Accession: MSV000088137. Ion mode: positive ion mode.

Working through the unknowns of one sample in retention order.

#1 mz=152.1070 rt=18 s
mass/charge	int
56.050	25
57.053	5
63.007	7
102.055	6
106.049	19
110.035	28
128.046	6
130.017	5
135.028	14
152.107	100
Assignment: Ion C9H14NO+, likely [M+H]+ of C9H13NO; structure open.

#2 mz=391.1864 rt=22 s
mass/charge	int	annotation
55.055	3
84.081	2
86.097	12	C5H12N+
96.044	18	C5H6NO+
101.060	10	C5H9O2+
132.102	14	C6H14NO2+
137.046	5
149.024	14	C8H5O3+
196.097	100	C10H14NO3+
197.101	10
Assignment: Best ion formula, uncertain: C20H27N2O6+. (p = 0.51)

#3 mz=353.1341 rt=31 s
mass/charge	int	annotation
70.065	48	C4H8N+
81.034	23	C5H5O+
84.081	44	C5H10N+
97.028	83	C5H5O2+
98.096	63	C6H12N+
116.071	89	C5H10NO2+
120.081	100	C8H10N+
128.071	33	C6H10NO2+
166.086	92	C9H12NO2+
192.066	94	C10H10NO3+
Assignment: Ion C16H21N2O7+, likely [M+H]+ of C16H20N2O7; structure open. (p = 0.80)

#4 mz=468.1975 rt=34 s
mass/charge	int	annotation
70.065	42	C4H8N+
97.028	6	C5H5O2+
116.071	100	C5H10NO2+
117.074	5
181.097	21	C9H13N2O2+
192.066	33	C10H10NO3+
209.092	17	C10H13N2O3+
213.124	5	C10H17N2O3+
220.060	10	C11H10NO4+
225.123	7	C11H17N2O3+
Assignment: Best ion formula, uncertain: C21H30N3O9+. Class: Carboxylic acids and derivatives. (p = 0.79)

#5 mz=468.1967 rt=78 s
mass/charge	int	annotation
70.065	40	C4H8N+
97.029	7	C5H5O2+
116.071	100	C5H10NO2+
181.097	19	C9H13N2O2+
192.066	30	C10H10NO3+
209.092	18	C10H13N2O3+
213.124	8	C10H17N2O3+
220.061	15	C11H10NO4+
225.123	8	C11H17N2O3+
324.156	7	C15H22N3O5+
Assignment: Best ion formula, uncertain: C21H30N3O9+. Class: Carboxylic acids and derivatives. (p = 0.79)

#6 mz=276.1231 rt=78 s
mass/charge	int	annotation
70.065	15	C4H8N+
81.034	48	C5H5O+
84.081	18	C5H10N+
186.092	26	C12H12NO+ (loss of C3H6O3)
187.100	15	C12H13NO+•
188.071	15	C11H10NO2+ (loss of C4H8O2)
190.098	14	C12H14O2+•
245.092	29
258.135	26
276.123	100	C15H18NO4+ precursor
Assignment: Ion C15H18NO4+, likely [M+H]+ of C15H17NO4; structure open. (p = 0.72).
Candidates for C15H17NO4 [M+H]+, with the chance of each: CC=CC=CC(=O)NC(Cc1ccc(O)cc1)C(=O)O: 0.20; O=C(O)C(Cc1ccccc1)NCc1ccc(CO)o1: 0.09; other: 0.71

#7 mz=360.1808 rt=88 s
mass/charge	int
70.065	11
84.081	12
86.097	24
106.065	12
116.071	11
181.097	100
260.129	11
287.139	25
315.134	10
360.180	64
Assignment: Small ions: 116.071 C5H10NO2+, 106.065 C7H8N+, 86.097 C5H12N+, 84.081 C5H10N+, 70.065 C4H8N+. No formula scored well. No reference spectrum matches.

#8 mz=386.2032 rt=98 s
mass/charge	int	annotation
70.065	72	C4H8N+
72.081	17	C4H10N+
84.081	16	C5H10N+
86.096	20	C5H12N+
114.066	51	C4H8N3O+
116.071	58	C5H10NO2+
166.097	43	C8H12N3O+
229.130	27	C9H17N4O3+
271.140	25	C11H19N4O4+
386.204	100	C16H28N5O6+ precursor
Assignment: Best ion formula, uncertain: C16H28N5O6+. Class: Carboxylic acids and derivatives. (p = 0.70)

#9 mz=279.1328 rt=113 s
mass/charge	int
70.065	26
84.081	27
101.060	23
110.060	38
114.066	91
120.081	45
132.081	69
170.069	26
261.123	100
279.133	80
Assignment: Precursor loses H2O to 261.123. Small ions: 132.081 C9H10N+, 120.081 C8H10N+, 114.066 C4H8N3O+, 110.060 C6H8NO+, 101.060 C5H9O2+, 84.081 C5H10N+, 70.065 C4H8N+. No formula scored well. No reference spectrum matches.

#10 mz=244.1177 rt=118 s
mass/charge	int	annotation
86.024	39	C3H4NO2+
99.081	5	C6H11O+
102.055	9	C4H8NO2+
104.034	7	C3H6NO3+
124.087	5
132.029	100	C4H6NO4+
153.091	6	C9H13O2+ (loss of C2H5NO3)
200.129	9	C10H18NO3+ (loss of CO2)
213.112	5
230.048	8
Assignment: Best ion formula, uncertain: C11H18NO5+. (p = 0.78)

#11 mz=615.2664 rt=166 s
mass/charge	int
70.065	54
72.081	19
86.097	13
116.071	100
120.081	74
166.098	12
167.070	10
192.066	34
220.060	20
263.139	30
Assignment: Small ions: 166.098 C8H12N3O+, 120.081 C8H10N+, 116.071 C5H10NO2+, 86.097 C5H12N+, 72.081 C4H10N+, 70.065 C4H8N+. Tentative formulas, best first: C30H39N4O10+ (score 0.09, explains 97%). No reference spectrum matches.

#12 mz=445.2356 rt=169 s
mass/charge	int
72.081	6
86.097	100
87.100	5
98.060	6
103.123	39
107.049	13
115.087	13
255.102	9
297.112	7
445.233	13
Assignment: Small ions: 115.087 C5H11N2O+, 107.049 C7H7O+, 103.123 C5H15N2+, 98.060 C5H8NO+, 86.097 C5H12N+, 72.081 C4H10N+. No formula scored well. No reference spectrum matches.

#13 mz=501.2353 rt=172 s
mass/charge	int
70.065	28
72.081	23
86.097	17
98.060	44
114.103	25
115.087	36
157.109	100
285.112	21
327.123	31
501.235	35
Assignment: Small ions: 157.109 C6H13N4O+, 115.087 C5H11N2O+, 114.103 C5H12N3+, 98.060 C5H8NO+, 86.097 C5H12N+, 72.081 C4H10N+, 70.065 C4H8N+. No formula scored well. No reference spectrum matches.

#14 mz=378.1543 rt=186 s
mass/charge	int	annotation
116.071	5	C5H10NO2+
137.060	100	C8H9O2+
138.063	10
189.055	10	C11H9O3+
255.102	8	C16H15O3+
297.112	17	C18H17O4+ (loss of CH7NO3)
307.096	13	C19H15O4+ (loss of H9NO3)
325.107	37	C19H17O5+ (loss of 2 H2O + NH3)
326.110	8
343.118	14	C19H19O6+ (loss of H2O + NH3)
Assignment: Best ion formula, uncertain: C19H24NO7+. (p = 0.83)

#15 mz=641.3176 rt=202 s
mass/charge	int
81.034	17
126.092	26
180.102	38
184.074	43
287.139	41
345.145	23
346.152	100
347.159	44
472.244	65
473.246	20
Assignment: Small ions: 126.092 C7H12NO+, 81.034 C5H5O+. No formula scored well. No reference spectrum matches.

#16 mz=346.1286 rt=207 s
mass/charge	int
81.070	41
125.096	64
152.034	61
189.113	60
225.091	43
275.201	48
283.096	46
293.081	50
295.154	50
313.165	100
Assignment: Small ions: 125.096 C8H13O+, 81.070 C6H9+. No formula scored well. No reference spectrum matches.

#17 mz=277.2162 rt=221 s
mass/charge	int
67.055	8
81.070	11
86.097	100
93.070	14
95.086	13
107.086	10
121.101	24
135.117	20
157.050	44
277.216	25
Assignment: Small ions: 135.117 C10H15+, 121.101 C9H13+, 107.086 C8H11+, 95.086 C7H11+, 93.070 C7H9+, 86.097 C5H12N+, 81.070 C6H9+, 67.055 C5H7+. No formula scored well. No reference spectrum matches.

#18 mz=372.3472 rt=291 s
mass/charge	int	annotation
90.977	30
95.086	27	C7H11+
107.086	22	C8H11+
109.101	25	C8H13+
135.117	23	C10H15+
147.117	22	C11H15+
291.269	24	C20H35O+ (loss of C2H11NO2)
337.253	21
355.263	100
356.267	20
Assignment: Best ion formula, uncertain: C22H46NO3+. This spectrum alone may not be enough to confirm it. (p = 0.57)

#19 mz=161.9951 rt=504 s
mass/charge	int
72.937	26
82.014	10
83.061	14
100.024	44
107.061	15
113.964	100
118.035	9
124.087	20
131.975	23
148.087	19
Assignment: Probably not a sample metabolite as such: iron adduct ion, FeC2H11O3Na+. (p = 0.96)

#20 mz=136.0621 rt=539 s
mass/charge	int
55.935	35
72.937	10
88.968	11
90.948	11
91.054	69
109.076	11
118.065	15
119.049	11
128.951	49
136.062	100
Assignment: Best ion formula, uncertain: C5H6N5+. Much of the strong signal is not assigned to this ion.

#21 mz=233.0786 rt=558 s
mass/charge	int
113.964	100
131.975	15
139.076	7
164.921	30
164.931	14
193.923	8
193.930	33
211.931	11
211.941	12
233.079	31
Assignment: The ion is C11H14NaO4+. This ion alone may not settle the call. Much of the strong signal is not assigned to this ion.
